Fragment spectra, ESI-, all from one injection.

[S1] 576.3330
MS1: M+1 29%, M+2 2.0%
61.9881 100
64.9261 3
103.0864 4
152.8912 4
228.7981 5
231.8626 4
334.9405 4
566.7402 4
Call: Best ion formula, uncertain: C29H52ClN2O5S-. The selected precursor is its M+1 isotope peak. Confidence 0.69. RT 8.2 min. CE 30.

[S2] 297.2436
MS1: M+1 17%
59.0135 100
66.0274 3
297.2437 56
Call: Ion formula C18H33O3-; adduct and structure open. A better scan would help confirm this. Confidence 0.95. RT 7.4 min. CE 30.
Annotated peaks: 59.0135: C2H3O2-; 297.2437: C18H33O3- (precursor)

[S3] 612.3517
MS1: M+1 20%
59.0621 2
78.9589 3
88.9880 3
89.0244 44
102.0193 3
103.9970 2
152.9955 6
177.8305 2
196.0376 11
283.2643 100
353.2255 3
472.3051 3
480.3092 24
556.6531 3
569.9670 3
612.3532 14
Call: Neutral losses: C5H8O4 to 480.3092. Candidate ion formulas, none certain: C28H55NO11P- (score 0.75, explains 78%). Under C28H55NO11P-: assigned ions: 480.3092 C23H47NO7P-, 283.2643 C18H35O2-, 196.0376 C5H11NO5P-, 152.9955 C3H6O5P-, 89.0244 C3H5O3-. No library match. RT 7.4 min. CE 30.

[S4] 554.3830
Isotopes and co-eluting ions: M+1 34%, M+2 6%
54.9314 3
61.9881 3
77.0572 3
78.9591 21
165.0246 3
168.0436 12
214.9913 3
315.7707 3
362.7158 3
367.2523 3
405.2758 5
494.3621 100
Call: Tentatively the lipid LPC O-18:0 (C26H56NO6P, [M+HCOO]-). Confidence 0.61. RT 8.3 min. CE 30.
Annotated peaks: 78.9591: O3P-; 168.0436: C4H11NO4P-; 494.3621: C25H53NO6P- (loss of C2H4O2)

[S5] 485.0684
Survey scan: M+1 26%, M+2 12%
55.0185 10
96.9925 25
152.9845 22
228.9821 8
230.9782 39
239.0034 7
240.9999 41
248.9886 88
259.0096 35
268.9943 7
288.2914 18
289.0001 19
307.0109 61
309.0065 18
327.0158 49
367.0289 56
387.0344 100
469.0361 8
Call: Formula: undetermined. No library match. RT 7.7 min. CE 30.

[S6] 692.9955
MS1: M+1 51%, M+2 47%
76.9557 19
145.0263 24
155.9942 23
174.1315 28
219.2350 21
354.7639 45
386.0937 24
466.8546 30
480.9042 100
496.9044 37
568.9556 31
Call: Reads as inorganic or metal-containing ion. Confidence 0.65. RT 7.4 min. CE 30.

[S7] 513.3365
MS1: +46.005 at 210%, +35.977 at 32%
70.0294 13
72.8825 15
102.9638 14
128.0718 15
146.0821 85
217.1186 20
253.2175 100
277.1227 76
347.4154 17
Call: Formula: undetermined. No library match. RT 7.4 min. CE 30.

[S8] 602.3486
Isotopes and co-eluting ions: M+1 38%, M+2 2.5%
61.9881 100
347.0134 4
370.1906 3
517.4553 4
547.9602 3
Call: Candidate ion formulas, none certain: C37H48NO6- (score 0.66, explains 57%). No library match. RT 8.3 min. CE 30.

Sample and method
Acquired on: Thermo Q Exactive Orbitrap
Study design: Heart lipidomics of wild type and CHCHD10 S55L heterozygous knock-in mice fed a control or high fat diet from in utero until 75 days. The study tests how high fat diet alters the heart lipid profile in mutant versus wild type mice.
Sample metadata: method: negative mode; run type: pooled QC; genotype: CHCHD10 S55L Het; treatment: High Fat Diet; material: Heart
Title: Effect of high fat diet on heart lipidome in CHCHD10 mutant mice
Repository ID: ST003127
